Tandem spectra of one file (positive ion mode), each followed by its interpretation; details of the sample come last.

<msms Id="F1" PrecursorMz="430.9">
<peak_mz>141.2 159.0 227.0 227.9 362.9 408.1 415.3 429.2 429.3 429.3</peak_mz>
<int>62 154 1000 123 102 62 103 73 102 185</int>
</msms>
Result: Reads as inorganic or metal-containing ion. A better scan would help confirm this. Confidence 0.63. Retention 671 s.

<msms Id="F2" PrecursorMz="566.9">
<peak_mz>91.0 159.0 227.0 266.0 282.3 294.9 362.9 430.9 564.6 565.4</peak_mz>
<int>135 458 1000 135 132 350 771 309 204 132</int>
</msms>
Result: Reads as inorganic or metal-containing ion. A better scan would help confirm this. Confidence 0.64. Retention 745 s.

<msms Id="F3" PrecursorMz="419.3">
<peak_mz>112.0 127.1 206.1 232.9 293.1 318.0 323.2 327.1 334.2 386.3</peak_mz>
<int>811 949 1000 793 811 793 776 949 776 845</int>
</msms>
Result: Ion formula probably C24H44NaO4+. Another ion of the same compound would help confirm this. Retention 386 s.

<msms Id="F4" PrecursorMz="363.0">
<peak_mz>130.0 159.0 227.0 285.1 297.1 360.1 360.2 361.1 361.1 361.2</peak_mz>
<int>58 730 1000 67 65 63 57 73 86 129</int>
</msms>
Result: Reads as inorganic or metal-containing ion. Confidence 0.80. Retention 667 s.

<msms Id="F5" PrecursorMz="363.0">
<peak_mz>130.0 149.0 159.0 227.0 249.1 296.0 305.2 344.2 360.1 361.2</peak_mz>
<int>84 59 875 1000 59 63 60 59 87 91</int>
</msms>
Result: Reads as inorganic or metal-containing ion. Confidence 0.80. Retention 700 s.

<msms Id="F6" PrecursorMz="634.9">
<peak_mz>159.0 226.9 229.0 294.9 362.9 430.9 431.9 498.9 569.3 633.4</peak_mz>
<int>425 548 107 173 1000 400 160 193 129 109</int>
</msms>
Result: Reads as inorganic or metal-containing ion. A better scan would help confirm this. Confidence 0.75. Retention 627 s.

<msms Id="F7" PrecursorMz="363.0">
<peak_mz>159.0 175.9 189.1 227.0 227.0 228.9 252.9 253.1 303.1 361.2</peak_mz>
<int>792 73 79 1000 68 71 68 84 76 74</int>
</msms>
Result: Reads as inorganic or metal-containing ion. Confidence 0.80. Retention 730 s.

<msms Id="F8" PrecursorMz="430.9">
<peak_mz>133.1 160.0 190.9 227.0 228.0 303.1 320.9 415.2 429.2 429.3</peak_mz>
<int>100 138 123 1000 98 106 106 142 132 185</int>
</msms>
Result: Reads as inorganic or metal-containing ion. A better scan would help confirm this. Confidence 0.72. Retention 640 s.

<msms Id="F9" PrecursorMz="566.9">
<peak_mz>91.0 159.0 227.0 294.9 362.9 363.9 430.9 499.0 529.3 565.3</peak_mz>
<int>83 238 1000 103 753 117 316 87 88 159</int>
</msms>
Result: Reads as inorganic or metal-containing ion. Confidence 0.80. Retention 621 s.

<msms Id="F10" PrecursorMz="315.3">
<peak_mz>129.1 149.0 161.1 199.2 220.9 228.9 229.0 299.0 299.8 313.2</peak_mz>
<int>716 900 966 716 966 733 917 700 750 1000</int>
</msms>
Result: Ion formula probably C18H35O4+. Another ion of the same compound would help confirm this. Retention 403 s.

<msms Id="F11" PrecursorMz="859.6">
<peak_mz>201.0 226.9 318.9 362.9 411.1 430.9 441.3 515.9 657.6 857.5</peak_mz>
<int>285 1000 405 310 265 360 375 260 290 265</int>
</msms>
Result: Ion formula probably C52H84NaO8+. Another ion of the same compound would help confirm this. Retention 700 s.

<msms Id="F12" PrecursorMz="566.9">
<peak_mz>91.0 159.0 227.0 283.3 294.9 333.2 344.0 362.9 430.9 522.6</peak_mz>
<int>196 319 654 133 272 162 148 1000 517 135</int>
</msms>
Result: Reads as inorganic or metal-containing ion. A better scan would help confirm this. Confidence 0.75. Retention 651 s.

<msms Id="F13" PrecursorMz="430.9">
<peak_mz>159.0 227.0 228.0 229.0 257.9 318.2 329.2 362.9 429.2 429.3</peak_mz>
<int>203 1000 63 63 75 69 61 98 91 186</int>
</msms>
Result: Reads as inorganic or metal-containing ion. Confidence 0.80. Retention 703 s.

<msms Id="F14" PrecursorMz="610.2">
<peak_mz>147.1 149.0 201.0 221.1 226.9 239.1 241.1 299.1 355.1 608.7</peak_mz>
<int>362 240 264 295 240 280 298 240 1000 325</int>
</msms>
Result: Ion formula probably C25H40NO16+. Confidence 0.55. Retention 700 s.

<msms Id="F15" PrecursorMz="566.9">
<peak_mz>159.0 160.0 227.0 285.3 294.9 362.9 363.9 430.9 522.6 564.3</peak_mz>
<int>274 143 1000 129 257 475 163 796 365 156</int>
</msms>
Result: Reads as inorganic or metal-containing ion. A better scan would help confirm this. Confidence 0.69. Retention 684 s.

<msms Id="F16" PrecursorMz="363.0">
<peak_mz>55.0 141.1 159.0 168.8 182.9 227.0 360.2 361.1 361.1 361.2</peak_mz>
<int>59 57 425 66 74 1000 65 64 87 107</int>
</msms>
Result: Reads as inorganic or metal-containing ion. Confidence 0.80. Retention 635 s.

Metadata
Species: Cyanobacteria
Instrument: maXis
Preparation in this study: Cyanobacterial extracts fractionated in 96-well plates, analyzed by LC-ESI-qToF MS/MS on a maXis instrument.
Method: LC-ESI-qToF MS/MS, maXis
Study: Cyanobacteria
